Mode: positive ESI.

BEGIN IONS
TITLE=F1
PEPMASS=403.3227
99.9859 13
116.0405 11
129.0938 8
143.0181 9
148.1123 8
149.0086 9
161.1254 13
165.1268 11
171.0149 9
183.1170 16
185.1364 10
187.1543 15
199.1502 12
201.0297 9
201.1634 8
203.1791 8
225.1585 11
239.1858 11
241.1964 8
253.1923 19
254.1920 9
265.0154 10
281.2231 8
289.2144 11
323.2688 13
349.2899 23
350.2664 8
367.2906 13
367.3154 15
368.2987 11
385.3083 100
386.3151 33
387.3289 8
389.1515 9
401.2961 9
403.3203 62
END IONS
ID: Tentative composition C26H43O3+. This scan alone may not settle the call. Observed at 265 s.

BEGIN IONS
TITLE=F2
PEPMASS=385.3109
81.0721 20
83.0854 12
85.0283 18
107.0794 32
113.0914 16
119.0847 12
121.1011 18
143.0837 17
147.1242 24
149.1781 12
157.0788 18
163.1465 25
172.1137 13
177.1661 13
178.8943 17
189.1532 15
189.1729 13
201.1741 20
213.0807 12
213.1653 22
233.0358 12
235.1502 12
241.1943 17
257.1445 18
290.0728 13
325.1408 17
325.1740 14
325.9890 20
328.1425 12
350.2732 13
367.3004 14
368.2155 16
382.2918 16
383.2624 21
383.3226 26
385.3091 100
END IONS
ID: Tentative composition C26H41O2+. This scan alone may not settle the call. Observed at 268 s.

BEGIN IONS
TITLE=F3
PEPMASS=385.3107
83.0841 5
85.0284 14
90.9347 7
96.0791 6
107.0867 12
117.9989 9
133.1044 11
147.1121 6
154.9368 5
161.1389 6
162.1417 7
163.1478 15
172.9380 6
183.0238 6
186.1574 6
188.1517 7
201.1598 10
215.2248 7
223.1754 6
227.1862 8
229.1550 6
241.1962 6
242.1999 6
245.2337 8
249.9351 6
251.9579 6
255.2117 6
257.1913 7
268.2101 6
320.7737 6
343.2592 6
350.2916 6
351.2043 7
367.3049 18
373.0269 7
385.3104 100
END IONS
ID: Tentative composition C26H41O2+. This scan alone may not settle the call. Observed at 266 s.

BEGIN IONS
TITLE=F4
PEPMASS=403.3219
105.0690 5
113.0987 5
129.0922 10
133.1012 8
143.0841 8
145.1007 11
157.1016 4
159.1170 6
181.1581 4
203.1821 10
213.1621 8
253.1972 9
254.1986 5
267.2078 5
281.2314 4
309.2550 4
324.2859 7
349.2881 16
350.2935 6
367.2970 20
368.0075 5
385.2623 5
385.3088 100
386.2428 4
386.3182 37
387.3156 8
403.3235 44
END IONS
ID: Composition C26H43O3+; not identified further. This scan alone may not settle the call. Observed at 267 s.
Annotated peaks: 105.0690 C8H9+; 133.1012 C10H13+; 145.1007 C11H13+; 157.1016 C12H13+; 159.1170 C12H15+; 181.1581 C12H21O+; 349.2881 C26H37+; 385.3088 C26H41O2+; 386.3182 C26H42O2+•; 403.3235 C26H43O3+ precursor

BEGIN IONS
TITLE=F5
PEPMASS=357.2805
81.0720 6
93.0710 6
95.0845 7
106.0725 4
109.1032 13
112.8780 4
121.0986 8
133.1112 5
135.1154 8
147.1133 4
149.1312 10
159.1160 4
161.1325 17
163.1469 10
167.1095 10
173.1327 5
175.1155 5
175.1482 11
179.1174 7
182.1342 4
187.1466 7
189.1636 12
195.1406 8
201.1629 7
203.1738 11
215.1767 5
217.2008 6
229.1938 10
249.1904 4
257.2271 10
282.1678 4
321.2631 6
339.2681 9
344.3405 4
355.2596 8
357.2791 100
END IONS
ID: Tentative composition C24H37O2+. Observed at 280 s.

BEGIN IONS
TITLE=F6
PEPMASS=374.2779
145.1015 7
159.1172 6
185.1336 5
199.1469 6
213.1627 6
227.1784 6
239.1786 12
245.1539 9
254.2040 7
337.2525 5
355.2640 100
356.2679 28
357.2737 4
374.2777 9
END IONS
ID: Low-mass fragments fit 159.1172 C12H15+, 145.1015 C11H13+. Observed at 273 s.

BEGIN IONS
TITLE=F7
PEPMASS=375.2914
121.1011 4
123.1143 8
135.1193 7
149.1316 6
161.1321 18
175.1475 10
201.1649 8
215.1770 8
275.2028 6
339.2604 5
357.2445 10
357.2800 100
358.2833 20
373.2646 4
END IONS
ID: Composition C24H39O3+; not identified further. This scan alone may not settle the call. Observed at 281 s.
Annotated peaks: 121.1011 C9H13+; 149.1316 C11H17+; 161.1321 C12H17+; 175.1475 C13H19+; 357.2800 C24H37O2+

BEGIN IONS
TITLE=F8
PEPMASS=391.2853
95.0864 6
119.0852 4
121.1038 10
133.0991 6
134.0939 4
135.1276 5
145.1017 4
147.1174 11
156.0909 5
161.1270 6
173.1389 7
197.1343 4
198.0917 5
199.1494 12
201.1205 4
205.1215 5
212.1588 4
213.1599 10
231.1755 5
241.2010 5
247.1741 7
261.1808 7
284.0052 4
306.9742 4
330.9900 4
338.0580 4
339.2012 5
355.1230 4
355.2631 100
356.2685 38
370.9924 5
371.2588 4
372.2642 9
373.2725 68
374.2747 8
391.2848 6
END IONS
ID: Composition C24H39O4+; not identified further. Class: Steroids and steroid derivatives. This scan alone may not settle the call. Observed at 271 s.
Annotated peaks: 95.0864 C7H11+; 119.0852 C9H11+; 145.1017 C11H13+; 147.1174 C11H15+; 205.1215 C13H17O2+; 355.2631 C24H35O2+; 373.2725 C24H37O3+; 391.2848 C24H39O4+ precursor

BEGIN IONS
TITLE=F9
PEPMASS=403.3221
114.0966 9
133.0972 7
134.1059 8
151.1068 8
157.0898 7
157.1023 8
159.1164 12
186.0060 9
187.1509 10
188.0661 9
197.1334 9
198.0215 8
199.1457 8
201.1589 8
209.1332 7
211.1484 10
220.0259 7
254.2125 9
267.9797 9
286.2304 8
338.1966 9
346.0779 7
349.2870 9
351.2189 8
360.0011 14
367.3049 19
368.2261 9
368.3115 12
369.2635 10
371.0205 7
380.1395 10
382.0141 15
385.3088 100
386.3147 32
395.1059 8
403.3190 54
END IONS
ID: Tentative composition C26H43O3+. Observed at 268 s.

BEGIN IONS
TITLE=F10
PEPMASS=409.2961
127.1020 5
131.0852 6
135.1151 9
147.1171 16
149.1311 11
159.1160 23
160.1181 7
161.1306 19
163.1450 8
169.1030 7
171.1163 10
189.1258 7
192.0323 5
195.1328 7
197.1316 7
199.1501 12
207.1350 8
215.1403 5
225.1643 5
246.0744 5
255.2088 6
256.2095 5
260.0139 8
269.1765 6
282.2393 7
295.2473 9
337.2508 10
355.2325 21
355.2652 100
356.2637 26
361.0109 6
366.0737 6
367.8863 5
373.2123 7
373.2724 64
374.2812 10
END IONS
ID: Composition C24H41O5+; not identified further. Observed at 266 s.

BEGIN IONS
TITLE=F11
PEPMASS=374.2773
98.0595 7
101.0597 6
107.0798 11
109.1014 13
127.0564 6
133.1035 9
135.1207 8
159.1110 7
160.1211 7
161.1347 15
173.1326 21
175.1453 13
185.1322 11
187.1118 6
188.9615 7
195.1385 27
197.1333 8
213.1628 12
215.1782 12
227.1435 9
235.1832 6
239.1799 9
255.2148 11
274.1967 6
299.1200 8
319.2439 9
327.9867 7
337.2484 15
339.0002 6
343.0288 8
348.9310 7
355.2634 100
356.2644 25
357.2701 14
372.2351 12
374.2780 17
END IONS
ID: Low-mass fragments fit 173.1326 C13H17+, 109.1014 C8H13+, 101.0597 C5H9O2+. Observed at 265 s.

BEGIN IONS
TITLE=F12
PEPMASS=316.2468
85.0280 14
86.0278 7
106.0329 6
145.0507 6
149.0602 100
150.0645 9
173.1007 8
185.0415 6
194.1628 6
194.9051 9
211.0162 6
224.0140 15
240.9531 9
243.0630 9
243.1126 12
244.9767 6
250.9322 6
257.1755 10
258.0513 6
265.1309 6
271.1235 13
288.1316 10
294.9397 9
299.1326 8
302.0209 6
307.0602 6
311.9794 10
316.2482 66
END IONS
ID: Low-mass fragments fit 85.0280 C4H5O2+. Observed at 258 s.

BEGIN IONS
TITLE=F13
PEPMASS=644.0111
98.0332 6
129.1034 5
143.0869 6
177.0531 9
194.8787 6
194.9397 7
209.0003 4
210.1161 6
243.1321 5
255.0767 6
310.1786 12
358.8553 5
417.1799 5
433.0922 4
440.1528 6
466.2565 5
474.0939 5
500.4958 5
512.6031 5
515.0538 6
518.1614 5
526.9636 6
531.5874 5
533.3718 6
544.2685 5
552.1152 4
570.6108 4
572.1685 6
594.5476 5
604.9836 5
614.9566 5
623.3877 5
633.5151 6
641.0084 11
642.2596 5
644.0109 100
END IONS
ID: Tentative composition C21H20BrN9NaO5S2+. Observed at 262 s.

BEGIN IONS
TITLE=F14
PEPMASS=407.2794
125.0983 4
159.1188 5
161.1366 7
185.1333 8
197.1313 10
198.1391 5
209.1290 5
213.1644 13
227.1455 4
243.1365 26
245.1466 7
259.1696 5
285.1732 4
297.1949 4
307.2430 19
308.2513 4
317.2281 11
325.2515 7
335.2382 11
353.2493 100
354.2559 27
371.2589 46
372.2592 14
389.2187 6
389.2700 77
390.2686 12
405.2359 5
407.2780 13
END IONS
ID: Composition C24H39O5+; not identified further. This scan alone may not settle the call. Observed at 255 s.

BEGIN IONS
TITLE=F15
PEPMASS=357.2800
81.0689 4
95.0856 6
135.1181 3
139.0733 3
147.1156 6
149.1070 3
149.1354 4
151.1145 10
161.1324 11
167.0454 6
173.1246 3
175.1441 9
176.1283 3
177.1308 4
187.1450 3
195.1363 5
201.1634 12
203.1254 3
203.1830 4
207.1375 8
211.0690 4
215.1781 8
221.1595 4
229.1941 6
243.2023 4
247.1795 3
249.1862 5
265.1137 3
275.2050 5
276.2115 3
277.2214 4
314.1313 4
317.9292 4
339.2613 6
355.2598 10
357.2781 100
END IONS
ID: Tentative composition C24H37O2+. Observed at 281 s.

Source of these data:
Organism or sample type: Homo sapiens
MS platform: impact
Material: feces
Method: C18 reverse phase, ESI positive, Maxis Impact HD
Time: day 18
Extract: ethanol-water (9:1)
Clinical group: healthy
Title: Malawi Legume Study
Repository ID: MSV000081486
